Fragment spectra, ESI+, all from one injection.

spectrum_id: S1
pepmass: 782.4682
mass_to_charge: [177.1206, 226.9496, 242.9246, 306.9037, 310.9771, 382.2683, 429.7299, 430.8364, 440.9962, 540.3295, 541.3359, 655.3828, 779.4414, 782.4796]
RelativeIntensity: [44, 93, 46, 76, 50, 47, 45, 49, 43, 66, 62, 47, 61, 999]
Tentative composition C41H68NO13+. RT = 10.4 min

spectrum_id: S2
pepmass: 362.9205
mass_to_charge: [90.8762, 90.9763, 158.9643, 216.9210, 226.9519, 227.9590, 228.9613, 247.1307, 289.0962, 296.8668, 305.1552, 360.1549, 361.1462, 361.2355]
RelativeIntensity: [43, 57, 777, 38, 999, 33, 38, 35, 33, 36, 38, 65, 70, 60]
Reads as inorganic or metal-containing ion. RT = 10.9 min

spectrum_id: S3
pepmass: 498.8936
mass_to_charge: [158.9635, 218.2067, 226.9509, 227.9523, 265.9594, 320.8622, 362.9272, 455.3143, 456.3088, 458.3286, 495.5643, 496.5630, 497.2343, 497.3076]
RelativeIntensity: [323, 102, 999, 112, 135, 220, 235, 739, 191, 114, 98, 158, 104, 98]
Reads as inorganic or metal-containing ion. This scan alone may not settle the call. RT = 11.1 min

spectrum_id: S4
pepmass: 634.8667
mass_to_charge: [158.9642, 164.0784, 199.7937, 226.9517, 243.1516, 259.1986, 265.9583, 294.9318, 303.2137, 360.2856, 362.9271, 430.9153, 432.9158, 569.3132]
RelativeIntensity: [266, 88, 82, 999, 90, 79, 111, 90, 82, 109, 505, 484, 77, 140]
Reads as inorganic or metal-containing ion. This scan alone may not settle the call. RT = 11.4 min

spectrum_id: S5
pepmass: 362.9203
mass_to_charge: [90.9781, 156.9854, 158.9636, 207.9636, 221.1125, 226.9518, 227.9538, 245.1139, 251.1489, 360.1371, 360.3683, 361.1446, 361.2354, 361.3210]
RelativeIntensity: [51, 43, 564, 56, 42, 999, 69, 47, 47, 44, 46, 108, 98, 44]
Reads as inorganic or metal-containing ion. RT = 11.4 min

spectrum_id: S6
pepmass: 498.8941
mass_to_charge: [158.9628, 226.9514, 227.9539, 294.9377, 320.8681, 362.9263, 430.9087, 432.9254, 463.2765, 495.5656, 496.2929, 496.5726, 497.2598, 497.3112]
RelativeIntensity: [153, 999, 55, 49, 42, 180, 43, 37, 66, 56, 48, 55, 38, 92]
Reads as inorganic or metal-containing ion. RT = 11.7 min

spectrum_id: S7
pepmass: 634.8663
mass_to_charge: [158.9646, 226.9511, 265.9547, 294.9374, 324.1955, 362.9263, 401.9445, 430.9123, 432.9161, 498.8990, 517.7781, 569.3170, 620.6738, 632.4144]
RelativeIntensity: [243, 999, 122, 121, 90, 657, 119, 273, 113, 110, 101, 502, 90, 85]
Reads as inorganic or metal-containing ion. This scan alone may not settle the call. RT = 11.9 min

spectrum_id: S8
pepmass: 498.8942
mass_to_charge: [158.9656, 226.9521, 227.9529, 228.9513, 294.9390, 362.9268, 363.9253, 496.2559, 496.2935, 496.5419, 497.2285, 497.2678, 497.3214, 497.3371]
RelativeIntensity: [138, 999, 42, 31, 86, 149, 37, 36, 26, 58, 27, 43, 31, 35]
Reads as inorganic or metal-containing ion. RT = 12.2 min

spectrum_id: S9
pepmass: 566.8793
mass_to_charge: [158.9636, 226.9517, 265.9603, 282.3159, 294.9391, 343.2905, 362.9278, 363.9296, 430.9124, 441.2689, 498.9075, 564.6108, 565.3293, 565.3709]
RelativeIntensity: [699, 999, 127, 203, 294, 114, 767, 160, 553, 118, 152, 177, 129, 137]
Reads as inorganic or metal-containing ion. This scan alone may not settle the call. RT = 12.3 min

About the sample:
Source: Cyanobacteria
MS platform: maXis
Preparation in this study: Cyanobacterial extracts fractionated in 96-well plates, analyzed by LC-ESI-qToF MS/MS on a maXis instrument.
Method: LC-ESI-qToF MS/MS, maXis
Data set: Cyanobacteria
Accession: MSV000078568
